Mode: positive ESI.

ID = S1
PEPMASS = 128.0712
57.071;11 [C4H9+ (C2HNO2 lost)],
60.046;17,
69.071;10 [C5H9+ (CHNO2 lost)],
72.081;68 [C4H10N+ (C2O2 lost)],
84.081;100 [C5H10N+ (CO2 lost)],
85.038;11,
87.055;5,
90.056;3,
91.055;6,
112.080;6,
113.108;6,
116.072;9
Call: Ion C6H10NO2+, likely [M+H]+ of C6H9NO2; structure open.

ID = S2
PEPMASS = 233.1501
57.071;5 [C4H9+ (C6H12N2O4 lost)],
60.046;8,
69.071;5 [C5H9+ (C5H12N2O4 lost)],
70.066;53 [C4H8N+ (C6H13NO4 lost)],
72.081;33 [C4H10N+ (C6H11NO4 lost)],
74.061;7 [C3H8NO+ (C7H13NO3 lost)],
84.081;48 [C5H10N+ (C5H11NO4 lost)],
84.960;34,
85.038;5,
86.097;100 [C5H12N+ (C5H9NO4 lost)],
89.060;7 [C4H9O2+ (C6H12N2O2 lost)],
116.072;4 [C5H10NO2+ (C5H11NO2 lost)],
129.103;16 [C6H13N2O+ (C4H8O3 lost)],
136.077;7
Call: Ion C10H21N2O4+, likely [M+H]+ of C10H20N2O4; structure open.
Possible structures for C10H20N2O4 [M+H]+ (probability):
- Ile-Thr, CCC(C)C(N)C(=O)NC(C(=O)O)C(C)O: 8%
- CCC(C)C(N)C(=O)NC(CCO)C(=O)O (in silico): 4%
- none of these: 88%

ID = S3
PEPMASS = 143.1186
57.071;6 [C4H9+ (C3H6N2O lost)],
60.046;8,
69.071;5 [C5H9+ (C2H6N2O lost)],
70.066;50 [C4H8N+ (C3H7NO lost)],
72.081;30 [C4H10N+ (C3H5NO lost)],
74.061;6 [C3H8NO+ (C4H7N lost)],
84.045;17 [C4H6NO+ (C3H9N lost)],
84.082;53 [C5H10N+ (C2H5NO lost)],
84.960;34,
86.097;100 [C5H12N+ (C2H3NO lost)],
89.060;7,
110.072;8,
129.103;17 [C6H13N2O+ (CH2 lost)],
136.077;6
Call: Ion C7H15N2O+, likely [M+H]+ of C7H14N2O; structure open.

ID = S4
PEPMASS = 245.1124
60.046;5,
70.066;56 [C4H8N+ (C6H9NO5 lost)],
72.081;31 [C4H10N+ (C6H7NO5 lost)],
84.045;14 [C4H6NO+ (C6H11NO4 lost)],
84.081;57 [C5H10N+ (C5H7NO5 lost)],
84.960;40,
86.097;100 [C5H12N+ (C5H5NO5 lost)],
91.055;7 [C7H7+ (C3H10N2O5 lost)],
110.072;10,
113.108;7 [C6H13N2+ (C4H4O5 lost)],
120.082;13 [C8H10N+ (C2H7NO5 lost)],
129.103;20 [C6H13N2O+ (C4H4O4 lost)],
136.077;5,
141.103;8
Call: Ion C10H17N2O5+, likely [M+H]+ of C10H16N2O5; structure open.

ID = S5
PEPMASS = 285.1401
70.066;59 [C4H8N+],
74.061;11,
86.097;100 [C5H12N+ (C12H9NS lost)],
87.100;3,
88.040;2,
98.061;14,
110.072;15,
152.072;6,
183.150;11,
211.146;7
Call: Best ion formula, uncertain: C17H21N2S+. Class: Benzothiazines.
Possible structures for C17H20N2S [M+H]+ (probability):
- Promethazine, CC(CN1c2ccccc2Sc2ccccc21)N(C)C: 44%
- none of these: 56%

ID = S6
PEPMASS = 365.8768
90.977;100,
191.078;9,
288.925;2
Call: Likely inorganic or metal-containing ion.

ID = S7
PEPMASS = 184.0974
69.071;4 [C5H9+ (C4H5NO3 lost)],
70.066;44 [C4H8N+ (C5H6O3 lost)],
84.045;6 [C4H6NO+ (C5H8O2 lost)],
86.097;100 [C5H12N+ (C4H2O3 lost)],
87.100;3,
88.040;2,
98.061;8 [C5H8NO+ (C4H6O2 lost)],
102.056;2,
110.072;8
Call: Best ion formula, uncertain: C9H14NO3+.

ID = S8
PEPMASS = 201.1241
57.070;3,
69.071;5 [C5H9+ (C4H8N2O3 lost)],
84.045;5 [C4H6NO+ (C5H11NO2 lost)],
84.081;18 [C5H10N+ (C4H7NO3 lost)],
86.097;100 [C5H12N+ (C4H5NO3 lost)],
87.100;3,
89.061;4 [C4H9O2+ (C5H8N2O lost)],
116.072;4,
129.103;9 [C6H13N2O+ (C3H4O2 lost)],
133.086;2
Call: Best ion formula, uncertain: C9H17N2O3+.

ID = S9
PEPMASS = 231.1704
57.070;3,
69.071;5 [C5H9+ (C6H14N2O3 lost)],
84.045;5 [C4H6NO+ (C7H17NO2 lost)],
84.081;18 [C5H10N+ (C6H13NO3 lost)],
86.097;100 [C5H12N+ (C6H11NO3 lost)],
87.100;3,
89.061;4,
116.072;4,
133.086;2
Call: [M+H]+ of C11H22N2O3; a weak lead is H-Ile-Val-OH, CCC(C)C(N)C(=O)NC(C(=O)O)C(C)C or something close to it. Class: Carboxylic acids and derivatives.
Possible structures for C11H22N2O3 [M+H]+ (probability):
- H-Ile-Val-OH, CCC(C)C(N)C(=O)NC(C(=O)O)C(C)C: 50%
- Leucylvaline, CC(C)CC(N)C(=O)NC(C(=O)O)C(C)C: 6%
- none of these: 44%

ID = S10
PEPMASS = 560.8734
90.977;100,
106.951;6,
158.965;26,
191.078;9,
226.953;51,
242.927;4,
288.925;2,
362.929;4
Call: Likely inorganic or metal-containing ion.

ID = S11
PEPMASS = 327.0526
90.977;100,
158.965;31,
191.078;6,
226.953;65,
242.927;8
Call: Likely inorganic or metal-containing ion.

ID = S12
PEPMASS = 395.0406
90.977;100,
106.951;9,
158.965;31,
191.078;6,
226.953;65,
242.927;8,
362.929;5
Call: Likely inorganic or metal-containing ion.

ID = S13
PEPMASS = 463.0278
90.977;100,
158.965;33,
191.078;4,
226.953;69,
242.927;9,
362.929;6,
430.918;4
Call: Likely inorganic or metal-containing ion.

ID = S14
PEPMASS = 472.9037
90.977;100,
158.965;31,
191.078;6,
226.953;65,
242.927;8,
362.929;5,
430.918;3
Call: Likely inorganic or metal-containing ion.

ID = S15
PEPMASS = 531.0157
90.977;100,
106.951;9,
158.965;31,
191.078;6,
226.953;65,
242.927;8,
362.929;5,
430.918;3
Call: Likely inorganic or metal-containing ion.

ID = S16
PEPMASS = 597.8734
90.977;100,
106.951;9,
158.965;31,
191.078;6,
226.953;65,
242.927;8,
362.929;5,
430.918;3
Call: Likely inorganic or metal-containing ion.

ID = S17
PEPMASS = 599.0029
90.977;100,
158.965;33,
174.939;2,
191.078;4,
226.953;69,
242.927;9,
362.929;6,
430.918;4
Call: Likely inorganic or metal-containing ion.

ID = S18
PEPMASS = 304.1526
57.071;3,
69.071;3,
70.066;55 [C4H8N+],
72.081;37 [C4H10N+],
84.045;3,
84.081;19 [C5H10N+],
84.960;35,
86.097;100 [C5H12N+],
87.100;3,
89.060;6 [C4H9O2+],
110.072;4 [C5H8N3+ (C7H14O6 lost)],
116.072;6
Call: Best ion formula, uncertain: C12H22N3O6+. The call may need more than this one scan.

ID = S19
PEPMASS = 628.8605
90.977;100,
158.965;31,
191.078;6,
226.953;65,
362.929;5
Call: Likely inorganic or metal-containing ion.

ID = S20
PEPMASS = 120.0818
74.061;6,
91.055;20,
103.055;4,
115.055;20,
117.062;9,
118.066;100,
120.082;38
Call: Best ion formula, uncertain: C8H10N+.

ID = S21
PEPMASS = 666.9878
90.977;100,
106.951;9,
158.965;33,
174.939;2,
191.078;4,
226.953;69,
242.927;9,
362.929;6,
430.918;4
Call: Likely inorganic or metal-containing ion.

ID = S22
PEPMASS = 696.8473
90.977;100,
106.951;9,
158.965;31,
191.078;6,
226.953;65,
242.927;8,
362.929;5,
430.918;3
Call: Likely inorganic or metal-containing ion.

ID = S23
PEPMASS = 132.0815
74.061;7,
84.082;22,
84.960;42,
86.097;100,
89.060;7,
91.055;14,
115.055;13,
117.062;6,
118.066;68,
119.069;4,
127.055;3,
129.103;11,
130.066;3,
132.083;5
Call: Best ion formula, uncertain: C9H10N+. The call may need more than this one scan. Some main peaks are unassigned, so the spectrum may be mixed.

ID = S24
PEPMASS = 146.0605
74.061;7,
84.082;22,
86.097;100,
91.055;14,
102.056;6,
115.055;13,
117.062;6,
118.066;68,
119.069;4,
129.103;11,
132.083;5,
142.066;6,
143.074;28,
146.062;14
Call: Best ion formula, uncertain: C9H8NO+. Some main peaks are unassigned, so the spectrum may be mixed.

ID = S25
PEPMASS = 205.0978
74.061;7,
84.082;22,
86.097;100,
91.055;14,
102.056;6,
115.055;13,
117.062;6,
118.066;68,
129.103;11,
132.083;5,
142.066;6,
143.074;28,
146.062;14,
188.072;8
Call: Ion C11H13N2O2+, likely [M+H]+ of C11H12N2O2; structure open.

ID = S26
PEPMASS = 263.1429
70.066;49 [C4H8N+ (C7H15NO3S lost)],
74.061;9 [C3H8NO+ (C8H15NO2S lost)],
84.081;23 [C5H10N+ (C6H13NO3S lost)],
84.960;41,
86.097;100 [C5H12N+ (C6H11NO3S lost)],
89.060;7,
91.055;12 [C7H7+ (C4H16N2O3S lost)],
102.056;8 [C4H8NO2+ (C7H15NOS lost)],
115.055;12 [C9H7+ (C2H16N2O3S lost)],
118.066;62,
129.103;11 [C6H13N2O+ (C5H10O2S lost)],
143.074;25,
146.062;12,
188.072;7
Call: Best ion formula, uncertain: C11H23N2O3S+. Class: Carboxylic acids and derivatives.

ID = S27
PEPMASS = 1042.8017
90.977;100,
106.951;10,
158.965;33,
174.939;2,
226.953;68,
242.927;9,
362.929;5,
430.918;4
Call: Reads as salt cluster ion (C15H11O26F6Na14+).

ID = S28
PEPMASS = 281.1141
70.029;3,
72.081;100 [C4H10N+],
102.128;8,
120.082;97 [C8H10N+ (C5H7NO5 lost)],
203.104;5,
245.116;3
Call: Ion C13H17N2O5+, likely [M+H]+ of C13H16N2O5; structure open.
Possible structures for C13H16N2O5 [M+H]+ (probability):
- Asp-Phe, NC(CC(=O)O)C(=O)NC(Cc1ccccc1)C(=O)O: 14%
- H-phe-asp-oh, NC(Cc1ccccc1)C(=O)NC(CC(=O)O)C(=O)O: 5%
- none of these: 81%

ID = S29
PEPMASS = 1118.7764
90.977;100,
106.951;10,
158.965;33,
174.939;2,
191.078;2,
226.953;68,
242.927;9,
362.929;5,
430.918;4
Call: Reads as salt cluster ion (C15H6O17F21Na8K2+).
